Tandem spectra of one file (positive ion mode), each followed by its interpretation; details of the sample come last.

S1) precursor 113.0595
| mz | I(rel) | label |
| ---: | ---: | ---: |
| 67.054 | 7 | C5H7+ |
| 68.049 | 4 |  |
| 69.033 | 60 | C4H5O+ |
| 69.070 | 4 | C5H9+ |
| 70.029 | 5 |  |
| 70.037 | 2 |  |
| 70.065 | 4 |  |
| 71.049 | 4 | C4H7O+ |
| 79.054 | 4 |  |
| 95.049 | 4 | C6H7O+ |
| 96.008 | 3 |  |
| 96.081 | 8 |  |
| 97.065 | 2 |  |
| 113.060 | 100 | C6H9O2+ precursor |
-> [M+H-H2O]+ of C6H10O3; best candidate, uncertain: (Hydroxyethyl)methacrylate, C=C(C)C(=O)OCCO. It comes off at 5.0 min.
Candidates for C6H10O3 [M+H-H2O]+, with the chance of each: 0.67 (Hydroxyethyl)methacrylate, C=C(C)C(=O)OCCO | 0.33 none of these

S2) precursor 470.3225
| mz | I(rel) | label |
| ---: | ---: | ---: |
| 69.070 | 2 |  |
| 70.065 | 56 | C4H8N+ |
| 100.112 | 23 | C6H14N+ |
| 115.087 | 2 |  |
| 146.117 | 42 | C7H16NO2+ |
| 182.079 | 4 |  |
| 184.133 | 74 | C10H18NO2+ |
| 185.136 | 5 |  |
| 212.128 | 100 | C11H18NO3+ |
| 213.131 | 7 |  |
| 297.217 | 4 | C16H29N2O3+ |
| 325.212 | 6 | C17H29N2O4+ |
| 430.219 | 9 |  |
| 452.311 | 3 |  |
-> Likely formula C24H43N3O6 ([M+H]+, ion C24H44N3O6+). It comes off at 5.0 min.

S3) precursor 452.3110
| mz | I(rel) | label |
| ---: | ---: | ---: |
| 69.070 | 2 |  |
| 70.065 | 24 | C4H8N+ |
| 100.112 | 100 | C6H14N+ |
| 101.115 | 4 |  |
| 184.133 | 42 | C10H18NO2+ |
| 185.136 | 3 |  |
| 212.128 | 55 | C11H18NO3+ |
| 213.131 | 4 |  |
| 297.217 | 2 |  |
| 325.212 | 3 |  |
| 452.311 | 13 | C24H42N3O5+ precursor |
-> Likely formula C24H41N3O5 ([M+H]+, ion C24H42N3O5+). Class: Peptidomimetics. It comes off at 5.0 min.

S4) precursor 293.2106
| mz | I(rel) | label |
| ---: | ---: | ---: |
| 81.071 | 18 | C6H9+ |
| 93.070 | 11 | C7H9+ |
| 95.085 | 14 | C7H11+ |
| 109.101 | 10 | C8H13+ |
| 121.101 | 12 | C9H13+ |
| 133.101 | 14 | C10H13+ |
| 139.039 | 15 | C7H7O3+ |
| 147.117 | 13 | C11H15+ |
| 229.086 | 24 |  |
| 257.081 | 100 |  |
| 258.084 | 11 |  |
| 275.091 | 31 |  |
| 275.200 | 47 | C18H27O2+ |
| 293.211 | 32 | C18H29O3+ precursor |
-> The ion is C18H29O3+. It comes off at 5.1 min.

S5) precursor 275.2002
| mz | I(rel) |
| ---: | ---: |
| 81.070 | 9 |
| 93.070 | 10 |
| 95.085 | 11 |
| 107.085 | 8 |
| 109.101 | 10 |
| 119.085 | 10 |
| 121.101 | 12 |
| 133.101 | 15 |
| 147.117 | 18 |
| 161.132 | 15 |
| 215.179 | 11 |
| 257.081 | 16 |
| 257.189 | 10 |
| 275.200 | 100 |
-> Mass differences fit H2O to 257.189, C2H4O2 to 215.179. Small ions: 161.132 C12H17+, 147.117 C11H15+, 133.101 C10H13+, 121.101 C9H13+, 119.085 C9H11+, 109.101 C8H13+, 107.085 C8H11+, 95.085 C7H11+, 93.070 C7H9+, 81.070 C6H9+. It comes off at 5.1 min.

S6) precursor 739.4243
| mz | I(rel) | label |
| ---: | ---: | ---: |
| 71.049 | 41 | C4H7O+ |
| 85.028 | 100 | C4H5O2+ |
| 85.065 | 9 | C5H9O+ |
| 109.101 | 9 | C8H13+ |
| 113.060 | 8 | C6H9O2+ |
| 127.039 | 8 | C6H7O3+ |
| 129.054 | 43 | C6H9O3+ |
| 147.065 | 16 | C6H11O4+ |
| 147.117 | 11 | C11H15+ |
| 157.101 | 19 | C12H13+ |
| 253.195 | 62 | C19H25+ |
| 271.205 | 20 | C19H27O+ |
| 579.315 | 8 | C31H47O10+ |
| 721.414 | 14 | C39H61O12+ |
-> [M+H]+ of C39H62O13; a weak lead is CC1OC(OC2C(OC3CCC4(C)C(=CCC5C4CCC4(C)C5CC5OC6(CCC(CO)CO6)C(C)C54)C3)OC(CO)C(O)C2O)C(O)C(O)C1O or something close to it. It comes off at 5.1 min.

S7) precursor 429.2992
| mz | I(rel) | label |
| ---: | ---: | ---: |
| 121.065 | 21 | C8H9O+ |
| 165.091 | 20 | C10H13O2+ |
| 170.117 | 15 |  |
| 179.106 | 16 | C11H15O2+ |
| 182.117 | 14 |  |
| 214.107 | 53 |  |
| 231.174 | 40 | C16H23O+ |
| 267.174 | 20 | C19H23O+ |
| 269.190 | 20 | C19H25O+ |
| 285.184 | 34 | C19H25O2+ |
| 315.231 | 27 | C21H31O2+ |
| 411.289 | 100 | C27H39O3+ |
| 412.286 | 55 |  |
| 429.299 | 42 | C27H41O4+ precursor |
-> Likely formula C27H40O4 ([M+H]+, ion C27H41O4+). It comes off at 5.1 min.

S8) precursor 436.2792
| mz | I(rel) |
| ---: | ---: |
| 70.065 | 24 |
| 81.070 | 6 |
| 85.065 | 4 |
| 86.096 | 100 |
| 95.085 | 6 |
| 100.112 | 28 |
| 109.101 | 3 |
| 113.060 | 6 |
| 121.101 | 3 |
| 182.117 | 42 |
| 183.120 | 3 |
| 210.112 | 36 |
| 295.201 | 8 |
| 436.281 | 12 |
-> Candidate ion formulas, none certain: C23H38N3O5+ (score 0.89, explains 92%). The first would be C23H37N3O5 as [M+H]+. Under C23H38N3O5+: fragments: 295.201 C16H27N2O3+, 210.112 C11H16NO3+, 182.117 C10H16NO2+, 113.060 C6H9O2+, 100.112 C6H14N+, 95.085 C7H11+, 86.096 C5H12N+, 81.070 C6H9+, 70.065 C4H8N+. It comes off at 5.1 min.

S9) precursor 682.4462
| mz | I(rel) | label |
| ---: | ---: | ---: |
| 58.065 | 17 | C3H8N+ |
| 102.128 | 19 | C6H16N+ |
| 103.061 | 15 |  |
| 114.055 | 31 | C5H8NO2+ |
| 182.117 | 30 | C10H16NO2+ |
| 194.117 | 100 | C11H16NO2+ |
| 232.129 | 24 | C9H18N3O4+ |
| 425.276 | 20 | C21H37N4O5+ |
| 510.328 | 90 | C25H44N5O6+ |
| 511.328 | 15 |  |
| 538.323 | 51 | C26H44N5O7+ |
| 580.368 | 19 | C29H50N5O7+ |
| 665.421 | 53 | C33H57N6O8+ |
| 666.424 | 15 |  |
-> Likely formula C33H56N6O8 ([M+NH4]+, ion C33H60N7O8+). It comes off at 5.2 min.

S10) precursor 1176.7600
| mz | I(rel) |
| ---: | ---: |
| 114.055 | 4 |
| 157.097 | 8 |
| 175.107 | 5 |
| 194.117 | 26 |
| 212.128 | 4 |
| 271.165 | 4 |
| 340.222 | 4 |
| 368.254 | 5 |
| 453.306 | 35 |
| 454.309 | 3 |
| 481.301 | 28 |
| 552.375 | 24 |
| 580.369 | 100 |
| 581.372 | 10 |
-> The ion is C58H102N11O14+. This ion alone may not settle the call. Some main peaks are unassigned, so the spectrum may be mixed. It comes off at 5.2 min.

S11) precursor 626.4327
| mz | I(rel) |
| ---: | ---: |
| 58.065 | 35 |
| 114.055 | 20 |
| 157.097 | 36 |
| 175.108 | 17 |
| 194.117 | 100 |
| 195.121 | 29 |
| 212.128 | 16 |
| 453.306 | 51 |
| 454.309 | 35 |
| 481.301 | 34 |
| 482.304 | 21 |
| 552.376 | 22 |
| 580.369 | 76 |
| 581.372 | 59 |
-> Ion formula probably C31H57N6O7+. The selected precursor is its M+1 isotope peak. It comes off at 5.2 min.

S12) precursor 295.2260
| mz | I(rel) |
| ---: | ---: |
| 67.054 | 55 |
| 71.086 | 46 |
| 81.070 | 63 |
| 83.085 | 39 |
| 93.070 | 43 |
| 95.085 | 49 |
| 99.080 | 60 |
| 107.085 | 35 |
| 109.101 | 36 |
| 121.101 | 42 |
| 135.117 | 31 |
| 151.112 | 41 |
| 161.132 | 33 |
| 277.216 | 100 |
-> Mass differences fit H2O to 277.216. Small ions: 161.132 C12H17+, 151.112 C10H15O+, 135.117 C10H15+, 121.101 C9H13+, 109.101 C8H13+, 107.085 C8H11+, 99.080 C6H11O+, 95.085 C7H11+, 93.070 C7H9+, 83.085 C6H11+, 81.070 C6H9+, 71.086 C5H11+, 67.054 C5H7+. It comes off at 5.2 min.

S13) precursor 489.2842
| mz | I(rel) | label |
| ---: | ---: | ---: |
| 81.070 | 29 | C6H9+ |
| 85.065 | 30 | C5H9O+ |
| 95.085 | 28 | C7H11+ |
| 113.060 | 25 | C6H9O2+ |
| 247.133 | 46 | C15H19O3+ |
| 309.662 | 43 |  |
| 345.205 | 32 | C21H29O4+ |
| 392.067 | 37 |  |
| 447.302 | 100 |  |
| 448.128 | 27 |  |
| 448.307 | 26 |  |
| 470.278 | 81 |  |
| 471.278 | 49 |  |
| 489.283 | 53 | C28H41O7+ precursor |
-> The ion is C28H41O7+. This scan alone may not settle the call. It comes off at 5.2 min.

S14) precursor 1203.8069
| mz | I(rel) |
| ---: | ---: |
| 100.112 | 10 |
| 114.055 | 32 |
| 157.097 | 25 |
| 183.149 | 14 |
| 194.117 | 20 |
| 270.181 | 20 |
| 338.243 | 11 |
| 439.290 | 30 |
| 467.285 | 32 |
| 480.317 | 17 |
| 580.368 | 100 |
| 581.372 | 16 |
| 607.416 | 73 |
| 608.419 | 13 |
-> Small ions: 157.097 C7H13N2O2+, 114.055 C5H8NO2+, 100.112 C6H14N+. It comes off at 5.2 min.

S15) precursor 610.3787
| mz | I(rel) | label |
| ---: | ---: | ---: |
| 70.065 | 24 | C4H8N+ |
| 100.112 | 100 | C6H14N+ |
| 114.055 | 32 | C5H8NO2+ |
| 157.097 | 45 | C7H13N2O2+ |
| 158.101 | 22 |  |
| 183.149 | 24 | C10H19N2O+ |
| 194.117 | 45 | C11H16NO2+ |
| 271.185 | 20 |  |
| 352.186 | 19 | C17H26N3O5+ |
| 455.285 | 30 | C22H39N4O6+ |
| 465.270 | 36 | C23H37N4O6+ |
| 482.323 | 21 |  |
| 582.385 | 23 | C29H52N5O7+ |
| 610.375 | 34 | C30H52N5O8+ precursor |
-> Likely formula C30H51N5O8 ([M+H]+, ion C30H52N5O8+). This scan alone may not settle the call. It comes off at 5.2 min.

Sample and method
Source: Alternaria
Mass spectrometer: Q Exactive
Preparation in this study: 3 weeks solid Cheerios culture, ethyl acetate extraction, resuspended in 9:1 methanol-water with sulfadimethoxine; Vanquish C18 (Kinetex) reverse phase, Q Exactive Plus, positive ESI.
Sample metadata: time: 3 weeks; extract: ethyl acetate; material: fungal culture extract; method: C18 reverse phase, positive ESI, Q Exactive
Dataset: Chemical and Genetic Fungal Diversity
Tags: LCMS, ALTERNARIA
Repository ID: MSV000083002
